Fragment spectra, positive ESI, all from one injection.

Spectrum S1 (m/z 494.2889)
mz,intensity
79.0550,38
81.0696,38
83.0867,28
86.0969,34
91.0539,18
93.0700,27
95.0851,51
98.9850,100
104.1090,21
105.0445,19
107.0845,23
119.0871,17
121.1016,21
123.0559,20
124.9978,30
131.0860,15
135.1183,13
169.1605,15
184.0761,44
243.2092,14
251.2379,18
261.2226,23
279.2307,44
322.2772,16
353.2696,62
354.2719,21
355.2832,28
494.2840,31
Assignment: Ion formula C23H45NO8P+; adduct and structure open. This scan alone may not settle the call. Estimated probability 0.94. Retention 190 s.
Peak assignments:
- 494.2840 = precursor
- 355.2832 = C21H39O4+
- 353.2696 = C21H37O4+
- 322.2772 = C20H36NO2+
- 279.2307 = C18H31O2+
- 261.2226 = C18H29O+
- 251.2379 = C17H31O+
- 243.2092 = C18H27+
- 184.0761 = C12H10NO+
- 169.1605 = C11H21O+
- 135.1183 = C10H15+
- 131.0860 = C10H11+
- 121.1016 = C9H13+
- 119.0871 = C9H11+
- 107.0845 = C8H11+
- 98.9850 = H4O4P+
- 95.0851 = C7H11+
- 93.0700 = C7H9+
- 91.0539 = C7H7+
- 86.0969 = C5H12N+
- 83.0867 = C6H11+
- 81.0696 = C6H9+
- 79.0550 = C6H7+

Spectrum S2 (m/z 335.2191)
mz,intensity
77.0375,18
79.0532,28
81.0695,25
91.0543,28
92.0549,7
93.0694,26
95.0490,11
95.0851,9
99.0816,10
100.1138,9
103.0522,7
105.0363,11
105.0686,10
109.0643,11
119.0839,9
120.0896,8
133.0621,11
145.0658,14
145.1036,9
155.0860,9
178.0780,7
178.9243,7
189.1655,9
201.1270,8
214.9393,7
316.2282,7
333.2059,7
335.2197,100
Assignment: Likely formula C18H32O4 ([M+Na]+, ion C18H32NaO4+). This ion alone may not settle the call. Estimated probability 0.89. Retention 201 s.
Peak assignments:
- 335.2197 = precursor
- 201.1270 = C12H18NaO+
- 189.1655 = C14H21+
- 155.0860 = C12H11+
- 145.0658 = C10H9O+
- 133.0621 = C7H10NaO+
- 109.0643 = C7H9O+
- 99.0816 = C6H11O+
- 95.0851 = C7H11+
- 95.0490 = C6H7O+
- 93.0694 = C7H9+
- 91.0543 = C7H7+
- 81.0695 = C6H9+

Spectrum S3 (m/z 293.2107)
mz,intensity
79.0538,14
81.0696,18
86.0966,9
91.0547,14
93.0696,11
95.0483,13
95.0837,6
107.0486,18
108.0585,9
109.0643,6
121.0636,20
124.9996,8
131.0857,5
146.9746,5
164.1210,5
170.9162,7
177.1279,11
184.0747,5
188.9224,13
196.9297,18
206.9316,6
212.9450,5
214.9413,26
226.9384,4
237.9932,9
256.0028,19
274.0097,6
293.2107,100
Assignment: Low-mass fragments fit 91.0547 C7H7+, 86.0966 C5H12N+. Retention 207 s.

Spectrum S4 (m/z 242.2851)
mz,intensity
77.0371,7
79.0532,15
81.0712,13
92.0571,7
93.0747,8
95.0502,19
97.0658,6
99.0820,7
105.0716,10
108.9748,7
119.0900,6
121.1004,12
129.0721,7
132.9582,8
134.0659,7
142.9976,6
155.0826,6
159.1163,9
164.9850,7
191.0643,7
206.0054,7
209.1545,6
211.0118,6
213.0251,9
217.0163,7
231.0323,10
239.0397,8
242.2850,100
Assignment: Tentative composition C16H36N+. Retention 203 s.

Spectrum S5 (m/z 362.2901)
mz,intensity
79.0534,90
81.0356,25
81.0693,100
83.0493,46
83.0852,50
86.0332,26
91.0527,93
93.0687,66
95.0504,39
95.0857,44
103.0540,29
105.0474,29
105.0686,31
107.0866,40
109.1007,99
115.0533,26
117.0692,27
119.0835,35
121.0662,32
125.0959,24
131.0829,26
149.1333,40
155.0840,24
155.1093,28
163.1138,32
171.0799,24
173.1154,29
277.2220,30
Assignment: Likely the lipid FA 18:1;O3 methyl ester (C19H36O5, [M+NH4]+). Estimated probability 0.75. Retention 188 s.
Peak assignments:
- 149.1333 = C11H17+
- 125.0959 = C8H13O+
- 121.0662 = C8H9O+
- 117.0692 = C9H9+
- 115.0533 = C9H7+
- 109.1007 = C8H13+
- 107.0866 = C8H11+
- 105.0686 = C8H9+
- 103.0540 = C8H7+
- 95.0857 = C7H11+
- 95.0504 = C6H7O+
- 93.0687 = C7H9+
- 91.0527 = C7H7+
- 83.0852 = C6H11+
- 83.0493 = C5H7O+
- 81.0693 = C6H9+
- 79.0534 = C6H7+

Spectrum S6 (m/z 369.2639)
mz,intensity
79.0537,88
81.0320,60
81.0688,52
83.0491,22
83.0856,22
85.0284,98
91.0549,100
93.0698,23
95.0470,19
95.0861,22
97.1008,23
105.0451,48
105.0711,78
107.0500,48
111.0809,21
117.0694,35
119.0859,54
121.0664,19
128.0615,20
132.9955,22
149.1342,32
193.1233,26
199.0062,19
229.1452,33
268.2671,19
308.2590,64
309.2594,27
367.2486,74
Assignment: Tentative composition C21H37O5+. Estimated probability 0.78. Retention 191 s.
Peak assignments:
- 229.1452 = C12H21O4+
- 193.1233 = C12H17O2+
- 149.1342 = C11H17+
- 121.0664 = C8H9O+
- 119.0859 = C9H11+
- 117.0694 = C9H9+
- 111.0809 = C7H11O+
- 107.0500 = C7H7O+
- 105.0711 = C8H9+
- 97.1008 = C7H13+
- 95.0861 = C7H11+
- 93.0698 = C7H9+
- 91.0549 = C7H7+
- 85.0284 = C4H5O2+
- 83.0856 = C6H11+
- 83.0491 = C5H7O+
- 81.0688 = C6H9+
- 81.0320 = C5H5O+
- 79.0537 = C6H7+

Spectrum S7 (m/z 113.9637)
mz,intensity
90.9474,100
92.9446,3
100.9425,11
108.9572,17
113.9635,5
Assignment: Likely iron adduct ion: FeC2H4NO+. This scan alone may not settle the call. Estimated probability 0.94. Retention 192 s.

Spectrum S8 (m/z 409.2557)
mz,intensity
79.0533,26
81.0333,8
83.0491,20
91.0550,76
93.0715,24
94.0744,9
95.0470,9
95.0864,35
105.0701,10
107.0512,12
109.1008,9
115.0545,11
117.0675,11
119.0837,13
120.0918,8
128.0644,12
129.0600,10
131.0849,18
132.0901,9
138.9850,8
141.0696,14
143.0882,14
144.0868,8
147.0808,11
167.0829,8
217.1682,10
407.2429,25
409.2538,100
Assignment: Low-mass fragments fit 115.0545 C9H7+, 105.0701 C8H9+, 95.0864 C7H11+, 93.0715 C7H9+, 91.0550 C7H7+. Retention 191 s.

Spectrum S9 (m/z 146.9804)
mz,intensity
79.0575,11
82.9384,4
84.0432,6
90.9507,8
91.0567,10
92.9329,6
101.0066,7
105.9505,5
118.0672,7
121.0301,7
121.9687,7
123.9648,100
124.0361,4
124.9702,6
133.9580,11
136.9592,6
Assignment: Likely inorganic or metal-containing ion. This scan alone may not settle the call. Estimated probability 0.76. Retention 192 s.

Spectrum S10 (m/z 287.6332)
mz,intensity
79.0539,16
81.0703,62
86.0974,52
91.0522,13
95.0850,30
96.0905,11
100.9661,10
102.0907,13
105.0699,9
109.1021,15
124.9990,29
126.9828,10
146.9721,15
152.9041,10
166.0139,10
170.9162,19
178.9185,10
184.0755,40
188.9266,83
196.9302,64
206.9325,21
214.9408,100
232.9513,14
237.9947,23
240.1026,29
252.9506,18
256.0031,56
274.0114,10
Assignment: Low-mass fragments fit 86.0974 C5H12N+, 81.0703 C6H9+. Retention 206 s.

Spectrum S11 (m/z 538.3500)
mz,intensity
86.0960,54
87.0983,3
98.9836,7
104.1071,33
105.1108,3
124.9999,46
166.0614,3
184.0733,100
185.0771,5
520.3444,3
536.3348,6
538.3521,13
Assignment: Likely formula C26H52NO8P ([M+H]+, ion C26H53NO8P+). Estimated probability 0.98. Retention 194 s.
Peak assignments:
- 538.3521 = precursor
- 184.0733 = C5H15NO4P+
- 124.9999 = C2H6O4P+
- 104.1071 = C5H14NO+
- 98.9836 = H4O4P+
- 86.0960 = C5H12N+

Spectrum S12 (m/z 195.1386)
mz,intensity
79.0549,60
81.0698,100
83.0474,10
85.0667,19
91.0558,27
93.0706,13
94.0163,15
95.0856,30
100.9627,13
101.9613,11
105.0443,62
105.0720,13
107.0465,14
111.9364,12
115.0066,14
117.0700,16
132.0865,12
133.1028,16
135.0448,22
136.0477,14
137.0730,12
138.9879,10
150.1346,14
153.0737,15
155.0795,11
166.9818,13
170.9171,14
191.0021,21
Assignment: Ion formula C12H19O2+; adduct and structure open. Some main peaks are unassigned, so the spectrum may be mixed. Retention 199 s.

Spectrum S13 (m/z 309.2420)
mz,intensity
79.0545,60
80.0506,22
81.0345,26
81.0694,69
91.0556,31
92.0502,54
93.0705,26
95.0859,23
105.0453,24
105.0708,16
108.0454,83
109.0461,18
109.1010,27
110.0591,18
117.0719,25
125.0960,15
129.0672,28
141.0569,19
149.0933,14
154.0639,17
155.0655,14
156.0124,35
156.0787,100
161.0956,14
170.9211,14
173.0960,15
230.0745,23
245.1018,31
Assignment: Tentative composition C19H33O3+. This scan alone may not settle the call. Some main peaks are unassigned, so the spectrum may be mixed. Retention 190 s.

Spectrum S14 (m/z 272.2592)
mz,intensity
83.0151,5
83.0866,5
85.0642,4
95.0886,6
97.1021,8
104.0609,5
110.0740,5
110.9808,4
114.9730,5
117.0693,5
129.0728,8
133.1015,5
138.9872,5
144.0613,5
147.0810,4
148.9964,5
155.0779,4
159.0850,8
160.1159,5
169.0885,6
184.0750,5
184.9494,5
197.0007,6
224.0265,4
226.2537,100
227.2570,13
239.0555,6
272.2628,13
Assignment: Likely formula C16H33NO2 ([M+H]+, ion C16H34NO2+). Estimated probability 0.82. Retention 193 s.
Peak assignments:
- 226.2537 = C15H32N+ (loss of CH2O2)
- 133.1015 = C10H13+
- 97.1021 = C7H13+
- 85.0642 = C5H9O+
- 83.0866 = C6H11+

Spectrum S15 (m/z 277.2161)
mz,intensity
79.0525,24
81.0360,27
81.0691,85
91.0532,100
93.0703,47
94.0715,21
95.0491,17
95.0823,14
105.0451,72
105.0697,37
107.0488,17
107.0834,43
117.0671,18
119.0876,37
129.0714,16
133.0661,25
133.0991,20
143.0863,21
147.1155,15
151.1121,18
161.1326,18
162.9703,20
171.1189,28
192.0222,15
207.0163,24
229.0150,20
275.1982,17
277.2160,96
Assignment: Ion formula C18H29O2+; adduct and structure open. This scan alone may not settle the call. Some main peaks are unassigned, so the spectrum may be mixed. Retention 197 s.

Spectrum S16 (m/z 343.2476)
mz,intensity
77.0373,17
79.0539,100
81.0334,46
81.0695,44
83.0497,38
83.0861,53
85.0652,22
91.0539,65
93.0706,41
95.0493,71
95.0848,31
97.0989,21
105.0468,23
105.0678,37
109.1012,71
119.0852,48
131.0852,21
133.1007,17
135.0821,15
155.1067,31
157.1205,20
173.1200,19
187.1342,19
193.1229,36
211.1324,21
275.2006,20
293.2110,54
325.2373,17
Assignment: Likely formula C19H34O5 ([M+H]+, ion C19H35O5+). Estimated probability 0.83. Retention 196 s.
Peak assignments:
- 325.2373 = C19H33O4+ (loss of H2O)
- 293.2110 = C18H29O3+ (loss of CH6O2)
- 275.2006 = C18H27O2+ (loss of CH8O3)
- 211.1324 = C12H19O3+
- 187.1342 = C10H19O3+
- 155.1067 = C9H15O2+
- 135.0821 = C9H11O+
- 133.1007 = C10H13+
- 131.0852 = C10H11+
- 119.0852 = C9H11+
- 109.1012 = C8H13+
- 95.0848 = C7H11+
- 95.0493 = C6H7O+
- 93.0706 = C7H9+
- 91.0539 = C7H7+
- 85.0652 = C5H9O+
- 83.0861 = C6H11+
- 83.0497 = C5H7O+
- 81.0695 = C6H9+
- 81.0334 = C5H5O+
- 79.0539 = C6H7+
- 77.0373 = C6H5+

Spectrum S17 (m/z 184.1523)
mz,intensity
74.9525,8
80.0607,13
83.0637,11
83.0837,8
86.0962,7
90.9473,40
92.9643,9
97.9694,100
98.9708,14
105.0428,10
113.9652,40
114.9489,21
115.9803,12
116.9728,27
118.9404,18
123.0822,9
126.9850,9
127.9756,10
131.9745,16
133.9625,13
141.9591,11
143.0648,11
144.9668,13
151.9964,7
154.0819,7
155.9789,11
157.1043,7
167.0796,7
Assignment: Likely inorganic or metal-containing ion. This scan alone may not settle the call. Estimated probability 0.78. Retention 193 s.

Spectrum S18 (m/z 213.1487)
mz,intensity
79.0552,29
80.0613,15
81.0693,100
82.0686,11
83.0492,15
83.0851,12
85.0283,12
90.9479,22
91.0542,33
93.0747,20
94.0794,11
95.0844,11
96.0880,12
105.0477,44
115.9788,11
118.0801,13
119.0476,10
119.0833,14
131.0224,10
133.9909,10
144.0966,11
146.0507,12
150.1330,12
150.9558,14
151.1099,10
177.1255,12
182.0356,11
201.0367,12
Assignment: Tentative composition C12H21O3+. Some main peaks are unassigned, so the spectrum may be mixed. Retention 200 s.

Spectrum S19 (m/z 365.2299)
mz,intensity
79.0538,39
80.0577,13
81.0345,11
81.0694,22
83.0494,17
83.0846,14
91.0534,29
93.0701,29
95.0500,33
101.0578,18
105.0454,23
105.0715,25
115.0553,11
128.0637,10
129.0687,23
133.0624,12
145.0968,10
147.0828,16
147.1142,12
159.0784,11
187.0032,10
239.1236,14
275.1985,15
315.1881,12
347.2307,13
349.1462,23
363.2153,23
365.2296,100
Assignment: Ion formula C21H33O5+; adduct and structure open. This scan alone may not settle the call. Retention 195 s.

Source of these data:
Species: Mus musculus
Mass spectrometer: maXis
Study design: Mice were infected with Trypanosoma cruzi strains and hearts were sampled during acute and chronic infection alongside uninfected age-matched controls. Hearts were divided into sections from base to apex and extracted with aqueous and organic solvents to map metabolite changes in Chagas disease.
Material: heart tissue
Health: uninfected control
Title: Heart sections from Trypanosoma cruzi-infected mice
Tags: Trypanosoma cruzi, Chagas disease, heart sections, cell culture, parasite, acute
